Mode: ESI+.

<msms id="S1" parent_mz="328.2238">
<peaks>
<Peak mz="328.223" intensity="1000" assignment="C16H30N3O4+ precursor"/>
<Peak mz="213.162" intensity="577"/>
<Peak mz="116.072" intensity="509" assignment="C5H10NO2+"/>
<Peak mz="120.082" intensity="489" assignment="C8H10N+"/>
<Peak mz="326.208" intensity="443"/>
<Peak mz="86.095" intensity="399" assignment="C5H12N+"/>
<Peak mz="196.135" intensity="274" assignment="C11H18NO2+"/>
<Peak mz="229.155" intensity="250" assignment="C11H21N2O3+ loss of C5H9NO"/>
<Peak mz="129.102" intensity="248" assignment="C6H13N2O+"/>
<Peak mz="136.076" intensity="181" assignment="C8H10NO+"/>
</peaks>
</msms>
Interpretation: Ion C16H30N3O4+, likely [M+H]+ of C16H29N3O4; structure open. Estimated probability 0.97. RT 129 s.

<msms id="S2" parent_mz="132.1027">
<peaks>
<Peak mz="86.096" intensity="1000" assignment="C5H12N+ loss of CH2O2"/>
<Peak mz="132.104" intensity="645" assignment="C6H14NO2+ precursor"/>
<Peak mz="90.056" intensity="88" assignment="C3H8NO2+ loss of C3H6"/>
<Peak mz="114.093" intensity="83"/>
<Peak mz="87.100" intensity="56"/>
<Peak mz="84.037" intensity="46"/>
<Peak mz="88.037" intensity="34"/>
<Peak mz="102.094" intensity="31"/>
<Peak mz="118.985" intensity="30"/>
<Peak mz="116.066" intensity="28"/>
</peaks>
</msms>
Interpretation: Ion C6H14NO2+, likely [M+H]+ of C6H13NO2; structure open. Class: Carboxylic acids and derivatives. This scan alone may not settle the call. Estimated probability 0.92. RT 129 s.
Candidates for C6H13NO2 [M+H]+, with the chance of each: Leucine, CC(C)CC(N)C(=O)O 12%; Isoleucine, CCC(C)C(N)C(=O)O 6%; not listed 82%

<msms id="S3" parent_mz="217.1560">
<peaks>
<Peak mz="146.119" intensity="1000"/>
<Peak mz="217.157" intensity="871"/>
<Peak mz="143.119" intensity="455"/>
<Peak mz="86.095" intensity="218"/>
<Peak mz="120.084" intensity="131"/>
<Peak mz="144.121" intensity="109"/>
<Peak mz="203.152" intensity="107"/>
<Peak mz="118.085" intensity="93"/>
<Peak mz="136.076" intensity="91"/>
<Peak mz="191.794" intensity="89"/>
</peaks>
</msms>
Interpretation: Low-mass fragments fit 146.119 C7H16NO2+, 143.119 C7H15N2O+. Tentative formulas, best first: C10H21N2O3+, score 0.14. RT 132 s.

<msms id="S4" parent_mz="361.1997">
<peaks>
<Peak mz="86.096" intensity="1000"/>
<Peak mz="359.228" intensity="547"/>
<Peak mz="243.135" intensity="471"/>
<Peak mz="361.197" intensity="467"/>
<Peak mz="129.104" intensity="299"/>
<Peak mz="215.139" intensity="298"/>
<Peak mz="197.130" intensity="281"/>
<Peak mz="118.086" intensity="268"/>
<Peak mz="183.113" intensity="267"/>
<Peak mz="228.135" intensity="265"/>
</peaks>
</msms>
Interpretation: Precursor loses C6H10O4 to 215.139. Low-mass fragments fit 129.104 C6H13N2O+, 118.086 C5H12NO2+, 86.096 C5H12N+. RT 134 s.

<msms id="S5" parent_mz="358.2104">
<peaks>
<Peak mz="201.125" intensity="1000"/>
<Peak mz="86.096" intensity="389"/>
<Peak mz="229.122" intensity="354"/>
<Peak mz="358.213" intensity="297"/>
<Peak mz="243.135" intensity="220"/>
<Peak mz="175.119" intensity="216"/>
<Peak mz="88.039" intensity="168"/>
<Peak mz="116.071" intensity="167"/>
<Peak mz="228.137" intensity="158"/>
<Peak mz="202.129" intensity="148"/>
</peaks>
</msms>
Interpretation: Low-mass fragments fit 116.071 C5H10NO2+, 88.039 C3H6NO2+, 86.096 C5H12N+. RT 135 s.

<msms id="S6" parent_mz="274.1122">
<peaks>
<Peak mz="274.111" intensity="1000" assignment="C12H20NO4S+ precursor"/>
<Peak mz="257.086" intensity="927" assignment="C12H17O4S+ loss of NH3"/>
<Peak mz="86.095" intensity="509"/>
<Peak mz="179.072" intensity="428"/>
<Peak mz="151.076" intensity="318" assignment="C9H11O2+"/>
<Peak mz="133.065" intensity="288" assignment="C9H9O+"/>
<Peak mz="197.083" intensity="268" assignment="C7H17O4S+ loss of C5H3N"/>
<Peak mz="257.154" intensity="266"/>
<Peak mz="91.053" intensity="225"/>
<Peak mz="120.080" intensity="222"/>
</peaks>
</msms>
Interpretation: Best ion formula, uncertain: C12H20NO4S+. This scan alone may not settle the call. Estimated probability 0.77. RT 135 s.

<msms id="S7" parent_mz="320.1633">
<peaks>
<Peak mz="86.096" intensity="1000" assignment="C5H12N+"/>
<Peak mz="120.080" intensity="502" assignment="C8H10N+"/>
<Peak mz="286.165" intensity="492"/>
<Peak mz="129.103" intensity="461" assignment="C6H13N2O+"/>
<Peak mz="304.182" intensity="397"/>
<Peak mz="320.165" intensity="344"/>
<Peak mz="84.082" intensity="323" assignment="C5H10N+"/>
<Peak mz="127.088" intensity="271"/>
<Peak mz="155.081" intensity="256" assignment="C7H11N2O2+"/>
<Peak mz="201.124" intensity="241" assignment="C9H17N2O3+"/>
</peaks>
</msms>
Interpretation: Ion C16H22N3O4+, likely [M+H]+ of C16H21N3O4; structure open. This scan alone may not settle the call. Estimated probability 0.72. RT 137 s.
Candidates for C16H21N3O4 [M+H]+, with the chance of each: Gly-Phe-Pro, NCC(=O)NC(Cc1ccccc1)C(=O)N1CCCC1C(=O)O 7%; Gly-Pro-Phe, NCC(=O)N1CCCC1C(=O)NC(Cc1ccccc1)C(=O)O 7%; not listed 86%

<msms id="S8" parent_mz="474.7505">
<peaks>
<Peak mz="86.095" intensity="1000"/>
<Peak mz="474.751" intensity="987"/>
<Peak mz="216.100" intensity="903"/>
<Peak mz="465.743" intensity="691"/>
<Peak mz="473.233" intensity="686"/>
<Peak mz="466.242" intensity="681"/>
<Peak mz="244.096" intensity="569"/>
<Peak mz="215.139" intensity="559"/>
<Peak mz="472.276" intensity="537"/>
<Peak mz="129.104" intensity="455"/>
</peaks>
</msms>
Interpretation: Unassigned. RT 137 s.

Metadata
Organism: Mus musculus
Acquired on: maXis
This injection: health: NASH, obesity, CD8KO; extract: ethanol-water (9:1); genotype: Cd8a knockout; strain: C57Bl/6; time: 6 months; material: feces; method: reverse phase C18, ESI positive, maXis Impact HD; treatment: high-fat diet; antibiotics: none
Title: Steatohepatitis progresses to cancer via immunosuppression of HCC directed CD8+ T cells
